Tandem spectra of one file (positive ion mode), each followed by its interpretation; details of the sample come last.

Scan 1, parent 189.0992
104.048 0.16 <C7H6N+>
108.096 0.12
114.915 0.09
117.042 0.12
119.062 0.28 <C7H7N2+>
119.916 0.09
120.067 0.09
131.062 0.60 <C8H7N2+>
132.069 1.00
132.956 0.12
133.072 0.19
143.055 0.10
144.062 0.13
145.075 0.36 <C9H9N2+>
146.086 0.22
148.968 0.09
156.067 0.20
157.080 0.12
158.085 0.15
159.094 0.13
161.075 0.21
161.108 0.12 <C10H13N2+>
170.076 0.09
171.089 0.13
172.836 0.10
173.108 0.39
174.073 0.11
189.101 0.80 <C11H13N2O+ (precursor)>
Assignment: Tentatively 4-(1H-benzimidazol-2-yl)butan-2-one, CC(=O)CCc1nc2ccccc2[nH]1 (C11H12N2O, [M+H]+). Class: Benzimidazoles. This scan alone may not settle the call. Confidence 0.56. tR 1.1 min.
Candidates for C11H12N2O [M+H]+, with the chance of each: 4-(1H-benzimidazol-2-yl)butan-2-one, CC(=O)CCc1nc2ccccc2[nH]1: 56% | 3-methyl-3,4-dihydro-1H-[1,4]oxazino[4,3-a]benzimidazole, CC1Cn2c(nc3ccccc32)CO1: 3% | something else: 41%

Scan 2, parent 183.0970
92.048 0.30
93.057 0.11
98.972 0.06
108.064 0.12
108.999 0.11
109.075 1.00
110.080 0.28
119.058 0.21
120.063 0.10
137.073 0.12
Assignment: Mass differences fit C2H5NO2 to 108.064. Low-mass fragments fit 108.064 C3H10NO3+. No formula scored well. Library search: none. tR 1.3 min.

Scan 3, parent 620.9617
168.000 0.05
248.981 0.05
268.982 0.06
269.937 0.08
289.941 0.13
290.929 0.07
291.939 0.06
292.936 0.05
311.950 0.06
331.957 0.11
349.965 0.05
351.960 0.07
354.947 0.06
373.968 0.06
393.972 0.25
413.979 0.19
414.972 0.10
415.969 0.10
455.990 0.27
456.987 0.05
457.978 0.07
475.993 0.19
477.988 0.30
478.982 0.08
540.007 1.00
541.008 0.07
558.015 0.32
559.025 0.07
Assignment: Likely inorganic or metal-containing ion. Confidence 0.80. tR 2.2 min.

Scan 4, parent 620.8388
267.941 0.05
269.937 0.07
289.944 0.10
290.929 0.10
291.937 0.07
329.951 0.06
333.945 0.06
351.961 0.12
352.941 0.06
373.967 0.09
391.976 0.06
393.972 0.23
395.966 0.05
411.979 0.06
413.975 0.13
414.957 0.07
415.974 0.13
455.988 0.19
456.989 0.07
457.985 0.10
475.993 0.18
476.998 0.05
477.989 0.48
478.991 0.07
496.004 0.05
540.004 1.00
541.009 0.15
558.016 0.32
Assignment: Likely inorganic or metal-containing ion. Confidence 0.80. tR 2.5 min.

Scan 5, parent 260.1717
62.040 0.05
98.973 0.12
105.053 0.05
119.058 0.15
131.061 0.19 <C8H7N2+>
132.068 0.44
133.072 0.08
136.905 0.04
143.131 0.06
145.077 0.75 <C9H9N2+>
156.073 0.05
159.088 0.05
160.098 0.09
161.106 0.04 <C10H13N2+>
167.926 0.05
171.095 0.10
173.067 0.05
173.103 0.07
177.008 0.05
187.122 0.13 <C12H15N2+>
188.131 0.05
203.048 0.05
215.118 0.05 <C13H15N2O+>
215.155 0.61 <C14H19N2+>
216.159 0.08
243.150 1.00 <C15H19N2O+>
244.154 0.28
260.174 0.13 <C15H22N3O+ (precursor)>
Assignment: Ion C15H22N3O+, likely [M+H]+ of C15H21N3O; structure open. This scan alone may not settle the call. Confidence 0.92. tR 3.0 min.
Candidates for C15H21N3O [M+H]+, with the chance of each: NC(=O)CCCCCCCc1nc2ccccc2[nH]1 (in silico): 16% | something else: 84%

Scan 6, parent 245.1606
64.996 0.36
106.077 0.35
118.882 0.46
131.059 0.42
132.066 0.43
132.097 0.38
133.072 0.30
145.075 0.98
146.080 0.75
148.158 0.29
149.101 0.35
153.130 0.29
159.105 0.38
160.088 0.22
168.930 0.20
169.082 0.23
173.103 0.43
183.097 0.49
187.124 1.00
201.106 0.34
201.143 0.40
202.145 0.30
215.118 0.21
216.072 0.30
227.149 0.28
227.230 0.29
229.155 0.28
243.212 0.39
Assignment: Mass differences fit H2O to 227.149. Low-mass fragments fit 146.080 C6H12NO3+. No formula scored well. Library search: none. tR 3.3 min.

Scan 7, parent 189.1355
54.962 0.03
77.996 0.06
81.012 0.04
92.049 0.05 <C6H6N+>
97.107 0.04
101.968 0.05
104.047 0.04
114.992 0.04
118.936 0.04
119.057 0.07
122.009 0.04
131.058 0.22
132.068 1.00
132.117 0.05
133.073 0.12
134.069 0.04
134.138 0.03
142.102 0.04
143.061 0.04
145.074 0.21
146.080 0.10
147.088 0.04
150.970 0.05
158.089 0.05
159.093 0.04 <C10H11N2+>
160.115 0.03
173.111 0.03
189.139 0.53 <C12H17N2+ (precursor)>
Assignment: Ion C12H17N2+, likely [M+H]+ of C12H16N2; structure open. This scan alone may not settle the call. Confidence 0.91. tR 3.4 min.
Candidates for C12H16N2 [M+H]+, with the chance of each: 2-pentyl-1H-benzimidazole, CCCCCc1nc2ccccc2[nH]1: 27% | 2-(3-methylbutyl)-1H-benzimidazole, CC(C)CCc1nc2ccccc2[nH]1: 5% | something else: 68%

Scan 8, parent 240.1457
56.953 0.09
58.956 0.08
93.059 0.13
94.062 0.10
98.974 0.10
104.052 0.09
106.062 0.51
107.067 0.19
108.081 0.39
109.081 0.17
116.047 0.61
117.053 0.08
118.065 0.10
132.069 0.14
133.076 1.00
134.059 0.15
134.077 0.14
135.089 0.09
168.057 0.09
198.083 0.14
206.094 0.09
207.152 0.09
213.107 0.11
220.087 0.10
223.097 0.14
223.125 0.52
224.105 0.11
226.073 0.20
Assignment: Ion formula C15H18N3+; adduct and structure open. This scan alone may not settle the call. tR 3.4 min.

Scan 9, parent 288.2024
93.905 0.04
104.099 0.05
117.074 0.05
131.060 0.09 <C8H7N2+>
132.070 0.41
133.076 0.11
145.079 0.15
146.082 0.09
147.119 0.04
161.101 0.04
163.058 0.06
172.105 0.05
173.067 0.05
187.120 0.05
201.143 0.05
207.945 0.05
215.153 0.05 <C14H19N2+>
217.123 0.04
229.086 0.04
229.134 0.04 <C14H17N2O+>
229.175 0.04
243.188 0.24 <C16H23N2+>
244.192 0.09
250.123 0.05
253.170 0.04
270.199 0.08 <C17H24N3+>
271.181 1.00 <C17H23N2O+>
272.183 0.19
Assignment: Ion C17H26N3O+, likely [M+H]+ of C17H25N3O; structure open. Confidence 0.71. tR 3.6 min.

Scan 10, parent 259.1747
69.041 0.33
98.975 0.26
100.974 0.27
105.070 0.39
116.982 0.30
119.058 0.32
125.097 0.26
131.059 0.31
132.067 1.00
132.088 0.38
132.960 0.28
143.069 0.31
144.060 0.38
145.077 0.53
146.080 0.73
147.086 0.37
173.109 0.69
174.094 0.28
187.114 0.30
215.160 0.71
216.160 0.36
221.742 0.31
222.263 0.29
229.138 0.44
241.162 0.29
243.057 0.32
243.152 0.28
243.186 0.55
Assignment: Candidate ion formulas, none certain: C11H23N4O3+ (59% of fragment height). The first would be C11H22N4O3 as [M+H]+. If C11H23N4O3+: fragments: 146.080 C6H12NO3+, 145.077 C9H9N2+, 132.067 C5H10NO3+, 131.059 C8H7N2+, 125.097 C8H13O+, 105.070 C8H9+. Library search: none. tR 3.6 min.

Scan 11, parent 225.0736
56.938 0.08
76.953 0.07
92.047 0.07
101.014 0.09
102.034 0.15 <C7H4N+>
107.050 0.09
121.006 0.10
131.111 0.07
140.960 0.10
142.952 0.08
149.097 0.08
151.041 0.09
153.044 0.88
154.046 0.11
156.067 0.12
169.085 0.09
179.954 0.10
180.055 1.00 <C11H6N3+>
181.059 0.22
187.958 0.11
192.001 0.07
192.988 0.10
195.077 0.08
198.065 0.79 <C11H8N3O+>
199.070 0.12
208.049 0.18
209.056 0.14
222.097 0.08
Assignment: Ion C12H9N4O+, likely [M+H]+ of C12H8N4O; structure open. This scan alone may not settle the call. Confidence 0.87. tR 3.9 min.

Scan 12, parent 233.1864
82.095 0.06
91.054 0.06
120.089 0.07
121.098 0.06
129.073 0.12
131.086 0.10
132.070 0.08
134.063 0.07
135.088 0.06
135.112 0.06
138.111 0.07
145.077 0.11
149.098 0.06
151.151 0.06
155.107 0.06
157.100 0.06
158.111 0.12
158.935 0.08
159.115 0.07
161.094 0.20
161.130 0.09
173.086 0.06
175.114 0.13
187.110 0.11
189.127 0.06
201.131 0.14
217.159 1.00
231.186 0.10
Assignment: Candidate ion formulas, none certain: C16H25O+ (37% of fragment height). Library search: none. tR 4.5 min.

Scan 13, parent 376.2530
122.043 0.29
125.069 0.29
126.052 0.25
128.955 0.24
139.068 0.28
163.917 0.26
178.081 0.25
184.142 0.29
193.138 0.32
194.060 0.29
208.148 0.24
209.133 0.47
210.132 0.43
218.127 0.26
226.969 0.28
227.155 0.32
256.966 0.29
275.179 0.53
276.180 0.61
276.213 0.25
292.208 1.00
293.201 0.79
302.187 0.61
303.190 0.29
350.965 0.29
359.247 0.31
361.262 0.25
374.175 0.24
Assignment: Tentative composition C21H34N3O3+. This scan alone may not settle the call. tR 6.1 min.

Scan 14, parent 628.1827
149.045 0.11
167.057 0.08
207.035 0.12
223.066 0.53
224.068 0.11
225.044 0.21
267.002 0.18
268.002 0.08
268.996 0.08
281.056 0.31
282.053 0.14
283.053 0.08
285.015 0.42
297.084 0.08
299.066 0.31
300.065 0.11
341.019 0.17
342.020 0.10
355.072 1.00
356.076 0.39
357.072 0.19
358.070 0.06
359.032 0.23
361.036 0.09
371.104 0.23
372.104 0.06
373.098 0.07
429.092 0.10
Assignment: Likely siloxane background ion. Confidence 0.95. tR 9.8 min.

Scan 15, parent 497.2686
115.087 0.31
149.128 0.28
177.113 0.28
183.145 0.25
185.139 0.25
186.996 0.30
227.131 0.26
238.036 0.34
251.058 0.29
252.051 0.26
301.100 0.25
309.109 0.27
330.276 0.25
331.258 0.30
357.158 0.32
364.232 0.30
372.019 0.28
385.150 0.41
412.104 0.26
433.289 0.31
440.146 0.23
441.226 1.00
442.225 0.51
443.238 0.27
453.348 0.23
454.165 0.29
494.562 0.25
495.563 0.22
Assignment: Mass differences fit 3 H2O to 443.238. Low-mass fragments fit 115.087 C5H11N2O+. No formula scored well. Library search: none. tR 9.9 min.

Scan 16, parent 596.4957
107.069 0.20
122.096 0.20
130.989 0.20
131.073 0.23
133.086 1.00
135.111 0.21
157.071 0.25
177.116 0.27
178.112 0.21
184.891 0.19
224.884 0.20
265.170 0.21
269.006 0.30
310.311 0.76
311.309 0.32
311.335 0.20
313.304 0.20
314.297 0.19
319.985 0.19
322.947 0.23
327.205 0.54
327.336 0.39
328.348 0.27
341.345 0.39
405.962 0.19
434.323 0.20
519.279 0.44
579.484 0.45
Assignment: Low-mass fragments fit 135.111 C5H15N2O2+, 107.069 C4H11O3+. No formula scored well. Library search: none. tR 10.2 min.

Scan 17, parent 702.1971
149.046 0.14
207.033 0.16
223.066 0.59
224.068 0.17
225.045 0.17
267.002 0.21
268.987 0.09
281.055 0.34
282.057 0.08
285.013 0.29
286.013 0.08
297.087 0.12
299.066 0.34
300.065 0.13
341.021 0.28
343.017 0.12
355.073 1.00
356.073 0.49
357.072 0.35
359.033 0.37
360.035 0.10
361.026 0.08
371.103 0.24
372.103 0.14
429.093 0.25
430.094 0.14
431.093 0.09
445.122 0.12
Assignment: Candidate ion formulas, none certain: C26H41NO19P+ (100% of fragment height). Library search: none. tR 10.2 min.

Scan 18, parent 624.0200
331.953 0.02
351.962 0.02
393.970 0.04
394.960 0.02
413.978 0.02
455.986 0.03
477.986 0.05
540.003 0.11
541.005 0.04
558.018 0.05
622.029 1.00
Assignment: Likely inorganic or metal-containing ion. This scan alone may not settle the call. Confidence 0.77. tR 10.9 min.

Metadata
Mass spectrometer: impact
Extract: C18 solid-phase filter
Method: injection 20 uL
Material: sea surface water
Project: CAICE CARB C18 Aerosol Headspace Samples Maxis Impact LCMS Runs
Tags: CAICE
